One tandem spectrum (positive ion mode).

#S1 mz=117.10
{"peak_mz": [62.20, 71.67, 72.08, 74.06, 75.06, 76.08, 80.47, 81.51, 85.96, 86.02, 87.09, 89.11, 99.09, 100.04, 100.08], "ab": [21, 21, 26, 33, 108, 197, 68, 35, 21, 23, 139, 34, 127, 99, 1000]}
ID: Tentative composition C5H13N2O+. The call may need more than this one scan.
Candidates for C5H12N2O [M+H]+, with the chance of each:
  N-monoacetylalkane-alpha,omega-diamine, CC(=O)NCCCN 0.23
  N-(3-aminopropyl)-N-methylformamide, CN(C=O)CCCN 0.04
  other 0.73

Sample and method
Acquired on: LTQ Orbitrap Discovery (Thermo Scientific)
Run type: standard
Material: standard: Carnitine
Study: MetaboLights MTBLS20 - GNPS Annotation of the human adult urinary metabolome and metabolite identification using ultra high performance liquid chromatography coupled to a LTQ-Orbitrap mass spectrometer
MassIVE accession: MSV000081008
